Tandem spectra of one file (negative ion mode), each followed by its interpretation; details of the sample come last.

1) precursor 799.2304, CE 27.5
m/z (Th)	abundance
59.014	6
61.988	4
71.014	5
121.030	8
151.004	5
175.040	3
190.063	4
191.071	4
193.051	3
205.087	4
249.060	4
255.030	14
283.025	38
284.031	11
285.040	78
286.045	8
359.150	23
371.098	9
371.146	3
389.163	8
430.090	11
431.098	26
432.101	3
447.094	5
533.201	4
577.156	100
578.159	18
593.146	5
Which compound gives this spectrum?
[M+CH3COO]- of C33H40O19; probably Kaempferol-3-O-robinoside-7-O-rhamnoside, CC1OC(OCC2OC(Oc3c(-c4ccc(O)cc4)oc4cc(OC5OC(C)C(O)C(O)C5O)cc(O)c4c3=O)C(O)C(O)C2O)C(O)C(O)C1O or a near isomer.
Peak formulas, by exact mass: 59.014: C2H3O2-; 71.014: C3H3O2-; 121.030: C7H5O2-; 205.087: C12H13O3-; 285.040: C15H9O6-; 359.150: C20H23O6-; 371.098: C16H19O10-; 389.163: C21H25O7-; 430.090: C21H18O10-•; 447.094: C21H19O11-; 577.156: C27H29O14-

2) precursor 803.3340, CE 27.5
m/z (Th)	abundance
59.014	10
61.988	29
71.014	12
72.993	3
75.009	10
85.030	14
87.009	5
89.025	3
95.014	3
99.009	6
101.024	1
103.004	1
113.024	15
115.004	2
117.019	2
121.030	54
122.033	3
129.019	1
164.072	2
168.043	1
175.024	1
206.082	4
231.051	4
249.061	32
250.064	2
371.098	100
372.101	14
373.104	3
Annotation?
Best ion formula, uncertain: C37H55O19-.
Peak formulas, by exact mass: 59.014: C2H3O2-; 71.014: C3H3O2-; 75.009: C2H3O3-; 85.030: C4H5O2-; 87.009: C3H3O3-; 99.009: C4H3O3-; 113.024: C5H5O3-; 121.030: C7H5O2-; 249.061: C9H13O8-; 371.098: C16H19O10-

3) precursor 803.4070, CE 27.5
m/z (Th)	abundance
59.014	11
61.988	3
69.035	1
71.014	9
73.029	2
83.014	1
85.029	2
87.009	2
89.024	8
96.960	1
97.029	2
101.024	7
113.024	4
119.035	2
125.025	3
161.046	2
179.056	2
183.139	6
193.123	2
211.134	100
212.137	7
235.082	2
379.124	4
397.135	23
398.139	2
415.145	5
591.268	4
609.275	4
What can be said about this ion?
Likely formula C39H64O17 ([M-H]-, ion C39H63O17-).
Peak formulas, by exact mass: 59.014: C2H3O2-; 71.014: C3H3O2-; 89.024: C3H5O3-; 101.024: C4H5O3-; 183.139: C11H19O2-; 211.134: C12H19O3-; 397.135: C15H25O12-

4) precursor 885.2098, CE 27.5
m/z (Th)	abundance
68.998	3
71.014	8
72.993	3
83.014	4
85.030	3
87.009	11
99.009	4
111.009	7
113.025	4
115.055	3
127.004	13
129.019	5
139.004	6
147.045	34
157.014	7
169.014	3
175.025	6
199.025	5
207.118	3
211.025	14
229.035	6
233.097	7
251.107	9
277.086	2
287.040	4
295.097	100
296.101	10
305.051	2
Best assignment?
Low-mass fragments fit 127.004 C5H3O4-, 111.009 C5H3O3-, 87.009 C3H3O3-, 71.014 C3H3O2-.

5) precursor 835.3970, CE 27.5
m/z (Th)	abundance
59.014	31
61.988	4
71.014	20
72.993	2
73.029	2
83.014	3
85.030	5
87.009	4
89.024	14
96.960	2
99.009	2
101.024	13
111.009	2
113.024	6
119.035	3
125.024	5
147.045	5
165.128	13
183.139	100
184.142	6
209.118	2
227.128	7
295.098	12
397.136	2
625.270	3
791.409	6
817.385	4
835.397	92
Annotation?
Likely formula C39H64O19 ([M-H]-, ion C39H63O19-).
Peak formulas, by exact mass: 59.014: C2H3O2-; 71.014: C3H3O2-; 85.030: C4H5O2-; 87.009: C3H3O3-; 89.024: C3H5O3-; 101.024: C4H5O3-; 113.024: C5H5O3-; 125.024: C6H5O3-; 147.045: C9H7O2-; 165.128: C11H17O-; 183.139: C11H19O2-; 295.098: C18H15O4-; 791.409: C38H63O17- (loss of CO2); 835.397: precursor

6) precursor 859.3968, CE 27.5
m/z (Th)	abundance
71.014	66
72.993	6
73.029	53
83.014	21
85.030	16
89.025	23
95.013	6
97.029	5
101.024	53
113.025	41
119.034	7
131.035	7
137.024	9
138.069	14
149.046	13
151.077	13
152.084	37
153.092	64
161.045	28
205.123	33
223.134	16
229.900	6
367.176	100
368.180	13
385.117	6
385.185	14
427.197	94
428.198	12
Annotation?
Best ion formula, uncertain: C41H63O19-.
Peak formulas, by exact mass: 71.014: C3H3O2-; 72.993: C2HO3-; 73.029: C3H5O2-; 83.014: C4H3O2-; 85.030: C4H5O2-; 89.025: C3H5O3-; 95.013: C5H3O2-; 97.029: C5H5O2-; 101.024: C4H5O3-; 113.025: C5H5O3-; 131.035: C5H7O4-; 137.024: C7H5O3-; 138.069: C8H10O2-•; 149.046: C5H9O5-; 151.077: C9H11O2-; 152.084: C9H12O2-•; 153.092: C9H13O2-; 161.045: C6H9O5-; 205.123: C13H17O2-; 367.176: C19H27O7-; 385.117: C17H21O10-

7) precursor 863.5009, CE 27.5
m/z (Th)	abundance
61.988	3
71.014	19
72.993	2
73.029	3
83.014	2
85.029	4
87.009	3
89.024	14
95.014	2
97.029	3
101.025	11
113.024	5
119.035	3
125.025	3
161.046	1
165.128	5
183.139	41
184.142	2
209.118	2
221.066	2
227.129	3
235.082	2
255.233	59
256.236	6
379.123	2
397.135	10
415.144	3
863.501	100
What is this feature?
Likely formula C43H76O17 ([M-H]-, ion C43H75O17-).
Peak formulas, by exact mass: 71.014: C3H3O2-; 73.029: C3H5O2-; 85.029: C4H5O2-; 87.009: C3H3O3-; 89.024: C3H5O3-; 97.029: C5H5O2-; 101.025: C4H5O3-; 113.024: C5H5O3-; 119.035: C4H7O4-; 125.025: C6H5O3-; 165.128: C11H17O-; 183.139: C11H19O2-; 227.129: C12H19O4-; 255.233: C16H31O2-; 397.135: C15H25O12-; 863.501: precursor

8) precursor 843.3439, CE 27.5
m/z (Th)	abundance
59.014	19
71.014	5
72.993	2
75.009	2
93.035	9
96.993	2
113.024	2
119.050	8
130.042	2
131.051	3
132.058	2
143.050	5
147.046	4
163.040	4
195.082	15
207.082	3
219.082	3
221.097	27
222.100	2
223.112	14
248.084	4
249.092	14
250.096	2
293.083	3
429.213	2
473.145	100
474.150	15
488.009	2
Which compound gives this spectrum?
Low-mass fragments fit 93.035 C6H5O-, 59.014 C2H3O2-.

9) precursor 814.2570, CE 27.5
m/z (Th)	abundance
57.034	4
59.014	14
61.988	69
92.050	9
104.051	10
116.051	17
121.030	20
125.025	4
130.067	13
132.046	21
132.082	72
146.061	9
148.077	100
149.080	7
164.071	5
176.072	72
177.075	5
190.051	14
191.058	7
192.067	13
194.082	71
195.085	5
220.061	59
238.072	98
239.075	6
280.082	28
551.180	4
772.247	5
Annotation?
Best ion formula, uncertain: C39H44NO18-.
Peak formulas, by exact mass: 57.034: C3H5O-; 59.014: C2H3O2-; 92.050: C6H6N-; 104.051: C7H6N-; 116.051: C8H6N-; 121.030: C7H5O2-; 130.067: C9H8N-; 132.046: C8H6NO-; 132.082: C9H10N-; 146.061: C9H8NO-; 148.077: C9H10NO-; 164.071: C9H10NO2-; 176.072: C10H10NO2-; 190.051: C10H8NO3-; 192.067: C10H10NO3-; 194.082: C10H12NO3-; 220.061: C11H10NO4-; 238.072: C11H12NO5-; 551.180: C26H31O13-; 772.247: C37H42NO17- (loss of C2H2O)

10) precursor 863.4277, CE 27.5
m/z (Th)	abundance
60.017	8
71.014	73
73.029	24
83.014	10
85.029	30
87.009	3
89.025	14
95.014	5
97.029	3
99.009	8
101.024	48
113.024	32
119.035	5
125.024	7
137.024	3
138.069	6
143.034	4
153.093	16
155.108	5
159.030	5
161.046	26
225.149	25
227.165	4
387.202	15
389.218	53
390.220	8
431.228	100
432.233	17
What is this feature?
Low-mass fragments fit 125.024 C6H5O3-, 113.024 C5H5O3-, 101.024 C4H5O3-, 99.009 C4H3O3-, 95.014 C5H3O2-, 89.025 C3H5O3-, 85.029 C4H5O2-, 83.014 C4H3O2-, 73.029 C3H5O2-, 71.014 C3H3O2-. Often a marker: 113.024 (hexuronic acid or hexose fragment); isomers are possible.

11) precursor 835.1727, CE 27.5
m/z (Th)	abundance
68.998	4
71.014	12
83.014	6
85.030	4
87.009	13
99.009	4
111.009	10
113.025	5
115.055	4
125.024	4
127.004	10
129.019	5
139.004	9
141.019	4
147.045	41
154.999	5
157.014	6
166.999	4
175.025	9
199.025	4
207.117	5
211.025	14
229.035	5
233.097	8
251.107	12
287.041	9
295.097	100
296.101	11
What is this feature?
Low-mass fragments fit 127.004 C5H3O4-, 111.009 C5H3O3-, 87.009 C3H3O3-, 83.014 C4H3O2-, 71.014 C3H3O2-.

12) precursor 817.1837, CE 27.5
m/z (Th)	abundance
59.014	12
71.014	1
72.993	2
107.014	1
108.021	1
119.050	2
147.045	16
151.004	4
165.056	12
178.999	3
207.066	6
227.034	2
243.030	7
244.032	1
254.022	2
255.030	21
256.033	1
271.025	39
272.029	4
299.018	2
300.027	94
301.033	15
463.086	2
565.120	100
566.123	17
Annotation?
Likely formula C37H38O21 ([M-H]-, ion C37H37O21-).
Peak formulas, by exact mass: 59.014: C2H3O2-; 147.045: C9H7O2-; 165.056: C9H9O3-; 207.066: C11H11O4-; 243.030: C13H7O5-; 300.027: C15H8O7-•; 565.120: C25H25O15-

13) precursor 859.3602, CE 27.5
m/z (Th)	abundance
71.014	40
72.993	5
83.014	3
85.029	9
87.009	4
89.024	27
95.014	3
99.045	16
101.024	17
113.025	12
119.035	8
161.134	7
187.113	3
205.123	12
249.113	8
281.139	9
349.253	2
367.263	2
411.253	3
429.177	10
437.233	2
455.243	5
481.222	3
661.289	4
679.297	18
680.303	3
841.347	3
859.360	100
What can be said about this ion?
Best ion formula, uncertain: C40H59O20-.
Peak formulas, by exact mass: 71.014: C3H3O2-; 72.993: C2HO3-; 83.014: C4H3O2-; 85.029: C4H5O2-; 87.009: C3H3O3-; 89.024: C3H5O3-; 95.014: C5H3O2-; 99.045: C5H7O2-; 101.024: C4H5O3-; 113.025: C5H5O3-; 119.035: C4H7O4-; 161.134: C12H17-; 187.113: C13H15O-; 205.123: C13H17O2-; 429.177: C20H29O10-; 437.233: C27H33O5-; 661.289: C34H45O13- (loss of C6H14O7); 679.297: C34H47O14- (loss of C6H12O6); 859.360: precursor

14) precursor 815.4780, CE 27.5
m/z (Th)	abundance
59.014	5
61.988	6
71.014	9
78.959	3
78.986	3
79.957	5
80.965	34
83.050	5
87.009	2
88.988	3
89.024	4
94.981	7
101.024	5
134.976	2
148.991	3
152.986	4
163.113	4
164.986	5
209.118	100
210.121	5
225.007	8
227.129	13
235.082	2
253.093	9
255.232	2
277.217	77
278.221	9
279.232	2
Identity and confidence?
Low-mass fragments fit 71.014 C3H3O2-, 59.014 C2H3O2-.

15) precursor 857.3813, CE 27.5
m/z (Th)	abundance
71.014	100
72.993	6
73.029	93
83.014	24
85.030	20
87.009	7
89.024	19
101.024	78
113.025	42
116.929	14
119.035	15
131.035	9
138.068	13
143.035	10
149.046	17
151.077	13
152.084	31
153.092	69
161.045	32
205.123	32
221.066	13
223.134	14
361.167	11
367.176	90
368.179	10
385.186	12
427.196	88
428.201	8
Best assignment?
Low-mass fragments fit 131.035 C5H7O4-, 113.025 C5H5O3-, 101.024 C4H5O3-, 89.024 C3H5O3-, 87.009 C3H3O3-, 85.030 C4H5O2-, 83.014 C4H3O2-, 73.029 C3H5O2-, 72.993 C2HO3-, 71.014 C3H3O2-. Often a marker: 113.025 (hexuronic acid or hexose fragment), 89.024 (lactate); isomers are possible.

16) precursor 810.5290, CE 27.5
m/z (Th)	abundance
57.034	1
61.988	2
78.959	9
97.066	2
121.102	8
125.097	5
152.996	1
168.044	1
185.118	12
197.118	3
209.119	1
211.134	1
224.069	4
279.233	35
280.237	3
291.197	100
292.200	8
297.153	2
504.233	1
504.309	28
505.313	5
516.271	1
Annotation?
Best ion formula, uncertain: C44H77NO10P-.
Peak formulas, by exact mass: 78.959: O3P-; 121.102: C9H13-; 125.097: C8H13O-; 185.118: C10H17O3-; 279.233: C18H31O2-; 291.197: C18H27O3-; 504.309: C25H47NO7P-

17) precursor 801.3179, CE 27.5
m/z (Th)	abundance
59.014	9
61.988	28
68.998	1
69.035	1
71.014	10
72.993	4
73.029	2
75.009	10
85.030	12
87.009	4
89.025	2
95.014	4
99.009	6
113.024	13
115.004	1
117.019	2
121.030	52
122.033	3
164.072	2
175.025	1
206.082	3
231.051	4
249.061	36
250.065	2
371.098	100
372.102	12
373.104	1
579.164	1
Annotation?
Low-mass fragments fit 113.024 C5H5O3-, 99.009 C4H3O3-, 85.030 C4H5O2-, 75.009 C2H3O3-, 71.014 C3H3O2-, 59.014 C2H3O2-.

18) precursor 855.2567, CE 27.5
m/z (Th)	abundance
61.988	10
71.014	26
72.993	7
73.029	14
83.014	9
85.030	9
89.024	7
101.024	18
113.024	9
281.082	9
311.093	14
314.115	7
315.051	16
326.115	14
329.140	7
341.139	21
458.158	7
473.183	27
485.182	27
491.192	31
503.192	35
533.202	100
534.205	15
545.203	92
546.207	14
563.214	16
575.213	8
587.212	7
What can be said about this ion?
Likely formula C38H48O22 ([M-H]-, ion C38H47O22-).
Peak formulas, by exact mass: 71.014: C3H3O2-; 72.993: C2HO3-; 73.029: C3H5O2-; 83.014: C4H3O2-; 85.030: C4H5O2-; 89.024: C3H5O3-; 101.024: C4H5O3-; 113.024: C5H5O3-; 281.082: C17H13O4-; 311.093: C18H15O5-; 315.051: C16H11O7-; 329.140: C19H21O5-; 341.139: C20H21O5-; 473.183: C25H29O9-; 485.182: C26H29O9-; 491.192: C25H31O10-; 503.192: C26H31O10-; 533.202: C27H33O11-; 545.203: C28H33O11-; 563.214: C28H35O12-; 575.213: C29H35O12-

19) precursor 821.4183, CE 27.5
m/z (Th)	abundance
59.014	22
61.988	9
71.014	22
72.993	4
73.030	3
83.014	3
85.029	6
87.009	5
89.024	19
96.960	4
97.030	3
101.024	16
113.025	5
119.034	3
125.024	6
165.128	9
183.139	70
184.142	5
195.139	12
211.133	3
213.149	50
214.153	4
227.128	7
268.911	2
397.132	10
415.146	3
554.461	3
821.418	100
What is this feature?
Best ion formula, uncertain: C39H65O18-.
Peak formulas, by exact mass: 59.014: C2H3O2-; 71.014: C3H3O2-; 72.993: C2HO3-; 73.030: C3H5O2-; 83.014: C4H3O2-; 85.029: C4H5O2-; 87.009: C3H3O3-; 89.024: C3H5O3-; 97.030: C5H5O2-; 101.024: C4H5O3-; 113.025: C5H5O3-; 125.024: C6H5O3-; 165.128: C11H17O-; 183.139: C11H19O2-; 213.149: C12H21O3-; 415.146: C15H27O13-; 821.418: precursor

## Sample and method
Study organism: Euonymus alatus
Instrument: Q Exactive
Title: Reference metabolome of Euonymus alatus, several tissues, redundant spectra removed
